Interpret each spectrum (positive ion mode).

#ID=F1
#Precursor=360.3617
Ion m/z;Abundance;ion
360.3629;100;C25H46N+ precursor
344.2423;2;
327.9641;2;
307.7977;2;
269.2988;6;
268.2998;62;C18H38N+
222.1128;2;
159.1160;2;
136.1199;2;
112.8962;5;
Interpretation: Tentatively Cetalkonium, CCCCCCCCCCCCCCCC[N+](C)(C)Cc1ccccc1 or a related isomer (C25H46N, [M]+). Likely class: Benzene and substituted derivatives. Estimated probability 0.58. tR 1217 s. Energy setting: 15.
Candidates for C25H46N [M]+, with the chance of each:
Cetalkonium, CCCCCCCCCCCCCCCC[N+](C)(C)Cc1ccccc1 0.58
benzyl-diethyl-tetradecylazanium, CCCCCCCCCCCCCC[N+](CC)(CC)Cc1ccccc1 0.03
something else 0.39

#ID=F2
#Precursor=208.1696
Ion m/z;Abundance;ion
208.1703;100;C13H22NO+ precursor
194.1744;4;
194.1537;8;C12H20NO+
194.1455;4;
193.1701;5;
193.1453;62;C12H19NO+•
192.1379;92;C12H18NO+
178.1227;46;C11H16NO+
177.1139;9;
176.1070;21;
165.1148;3;
162.0912;27;
151.1006;5;
149.0828;3;
148.0751;3;
136.0767;4;
Interpretation: Ion formula probably C13H22NO+. Estimated probability 0.57. tR 1183 s. Energy setting: 15.
Candidates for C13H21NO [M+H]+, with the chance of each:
CC(C)(C)c1ccc(O)c(C(C)(C)C)n1 (in silico) 0.13
something else 0.87

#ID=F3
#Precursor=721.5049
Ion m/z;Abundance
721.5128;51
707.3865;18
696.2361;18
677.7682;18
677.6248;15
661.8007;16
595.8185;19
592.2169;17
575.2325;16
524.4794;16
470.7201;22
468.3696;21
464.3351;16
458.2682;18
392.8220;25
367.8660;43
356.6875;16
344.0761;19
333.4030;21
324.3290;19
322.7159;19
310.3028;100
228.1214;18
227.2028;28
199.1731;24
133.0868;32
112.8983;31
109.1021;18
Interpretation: By mass alone: 133.0868 C6H13O3+, 109.1021 C8H13+. Possible markers: 133.0868 (polyethylene glycol unit). tR 1226 s. Energy setting: 15.

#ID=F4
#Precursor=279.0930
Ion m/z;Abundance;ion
279.0945;25;C18H16OP+ precursor
203.0513;3;
202.0486;7;
201.0461;100;C12H10OP+
173.0522;13;
171.0316;3;
153.0704;4;
133.0189;4;
Interpretation: [M+H]+ of C18H15OP; best candidate, uncertain: Triphenylphosphine oxide, O=P(c1ccccc1)(c1ccccc1)c1ccccc1. A better scan would help confirm this. Estimated probability 0.69. tR 1254 s. Energy setting: 15.
Candidates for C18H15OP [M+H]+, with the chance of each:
Triphenylphosphine oxide, O=P(c1ccccc1)(c1ccccc1)c1ccccc1 0.69
something else 0.31

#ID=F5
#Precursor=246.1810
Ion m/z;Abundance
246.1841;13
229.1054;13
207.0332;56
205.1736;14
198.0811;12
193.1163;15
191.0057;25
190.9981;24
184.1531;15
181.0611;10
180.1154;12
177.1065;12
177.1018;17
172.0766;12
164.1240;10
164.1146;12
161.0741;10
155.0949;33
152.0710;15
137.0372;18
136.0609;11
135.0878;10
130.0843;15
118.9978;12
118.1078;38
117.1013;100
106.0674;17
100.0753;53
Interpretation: By mass alone: 117.1013 C5H13N2O+. tR 1229 s. Energy setting: 15.

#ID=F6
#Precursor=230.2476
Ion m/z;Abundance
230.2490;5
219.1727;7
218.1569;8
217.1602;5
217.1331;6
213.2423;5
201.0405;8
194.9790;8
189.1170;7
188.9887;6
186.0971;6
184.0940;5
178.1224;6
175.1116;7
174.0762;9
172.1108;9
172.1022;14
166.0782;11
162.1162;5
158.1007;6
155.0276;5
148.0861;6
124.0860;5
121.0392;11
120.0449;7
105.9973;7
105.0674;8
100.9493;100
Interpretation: Ion formula probably C14H32NO+. Some main peaks are unassigned, so the spectrum may be mixed. tR 1198 s. Energy setting: 15.

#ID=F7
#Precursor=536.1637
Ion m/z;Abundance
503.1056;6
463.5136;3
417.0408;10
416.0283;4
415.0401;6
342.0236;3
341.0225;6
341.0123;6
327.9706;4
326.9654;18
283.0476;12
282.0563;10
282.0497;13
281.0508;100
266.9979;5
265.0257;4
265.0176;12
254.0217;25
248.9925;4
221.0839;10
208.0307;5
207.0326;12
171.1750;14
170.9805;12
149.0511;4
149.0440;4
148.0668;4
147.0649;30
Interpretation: Reads as siloxane background ion. Estimated probability 0.95. tR 1177 s. Energy setting: 15.

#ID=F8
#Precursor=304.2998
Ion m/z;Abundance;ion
304.2998;83;C21H38N+ precursor
290.1765;3;
262.1818;6;
258.7834;3;
250.9705;4;
248.9930;4;
213.2407;7;
212.2377;100;C14H30N+
Interpretation: Tentatively Benzododecinium, CCCCCCCCCCCC[N+](C)(C)Cc1ccccc1 or a related isomer (C21H38N, [M]+). Likely class: Benzene and substituted derivatives. Estimated probability 0.69. tR 1196 s. Energy setting: 15.
Candidates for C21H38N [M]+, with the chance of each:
Benzododecinium, CCCCCCCCCCCC[N+](C)(C)Cc1ccccc1 0.35
something else 0.65

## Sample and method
Instrument: Waters SYNAPT G2-S
